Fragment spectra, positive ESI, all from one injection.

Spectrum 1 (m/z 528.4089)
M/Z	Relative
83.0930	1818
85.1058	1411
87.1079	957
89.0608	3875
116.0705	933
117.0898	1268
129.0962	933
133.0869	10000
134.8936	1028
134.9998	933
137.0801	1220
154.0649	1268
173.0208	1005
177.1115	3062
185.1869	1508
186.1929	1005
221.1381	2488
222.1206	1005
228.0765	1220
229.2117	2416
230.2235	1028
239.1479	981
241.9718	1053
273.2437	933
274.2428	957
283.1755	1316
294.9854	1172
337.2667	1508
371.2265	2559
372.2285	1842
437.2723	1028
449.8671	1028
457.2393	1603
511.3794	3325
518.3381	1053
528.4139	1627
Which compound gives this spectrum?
[M+NH4]+ of C26H54O9; a weak lead is CCCCCCCCCCOCCOCCOCCOCCOCCOCCOCCOCCO or something close to it. (p = 0.68). Elutes at 8.8 min.
Fragment ions: 528.4139 precursor; 511.3794 C26H55O9+ loss of NH3; 371.2265 C16H35O9+; 283.1755 C12H27O7+; 273.2437 C16H33O3+; 239.1479 C10H23O6+; 221.1381 C10H21O5+; 177.1115 C8H17O4+; 154.0649 C11H8N+; 137.0801 C5H13O4+; 133.0869 C6H13O3+; 117.0898 C6H13O2+; 89.0608 C4H9O2+
Ranked candidates for C26H54O9 [M+NH4]+: CCCCCCCCCCOCCOCCOCCOCCOCCOCCOCCOCCO, p=0.68; not listed, p=0.32

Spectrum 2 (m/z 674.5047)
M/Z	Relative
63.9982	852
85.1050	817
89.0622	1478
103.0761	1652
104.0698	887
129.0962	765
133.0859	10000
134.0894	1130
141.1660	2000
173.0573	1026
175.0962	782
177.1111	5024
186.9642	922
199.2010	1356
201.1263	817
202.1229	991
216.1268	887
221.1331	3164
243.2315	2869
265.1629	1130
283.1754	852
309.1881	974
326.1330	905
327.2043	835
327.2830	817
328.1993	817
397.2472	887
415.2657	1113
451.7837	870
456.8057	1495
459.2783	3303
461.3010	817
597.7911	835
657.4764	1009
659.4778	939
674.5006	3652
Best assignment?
Tentative composition C33H72NO12+. Likely class: Organooxygen compounds. (p = 0.58). Elutes at 9.2 min.
Fragment ions: 674.5006 precursor; 657.4764 C33H69O12+ loss of NH3; 459.2783 C20H43O11+; 309.1881 C14H29O7+; 283.1754 C12H27O7+; 265.1629 C12H25O6+; 243.2315 C15H31O2+; 221.1331 C17H17+; 202.1229 C13H16NO+; 201.1263 C14H17O+; 177.1111 C8H17O4+; 175.0962 C8H15O4+; 133.0859 C6H13O3+; 103.0761 C5H11O2+
Ranked candidates for C33H68O12 [M+NH4]+: CCCCCCCCCCCOCCOCCOCCOCCOCCOCCOCCOCCOCCOCCOCCO, p=0.19; not listed, p=0.81

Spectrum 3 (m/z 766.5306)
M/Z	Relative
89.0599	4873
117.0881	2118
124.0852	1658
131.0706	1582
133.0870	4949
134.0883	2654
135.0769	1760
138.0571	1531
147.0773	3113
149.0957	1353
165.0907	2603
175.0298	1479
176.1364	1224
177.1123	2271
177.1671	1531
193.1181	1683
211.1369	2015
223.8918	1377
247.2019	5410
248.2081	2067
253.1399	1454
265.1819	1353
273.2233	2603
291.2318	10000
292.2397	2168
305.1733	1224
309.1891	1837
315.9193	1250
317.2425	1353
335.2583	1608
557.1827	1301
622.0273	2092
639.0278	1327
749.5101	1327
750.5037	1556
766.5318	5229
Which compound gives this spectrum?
[M+NH4]+ of C39H72O13, probably CCCCCCCCCc1ccc(OCCOCCOCCOCCOCCOCCOCCOCCOCCOCCOCCOCCO)cc1. Elutes at 9.4 min.

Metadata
Source: Solanum tuberosum
Mass spectrometer: maXis Impact
Treatment: Baked
Flesh color: Red
Method: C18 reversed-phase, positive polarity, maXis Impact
Strain: All Red
Material: potato tuber
Title: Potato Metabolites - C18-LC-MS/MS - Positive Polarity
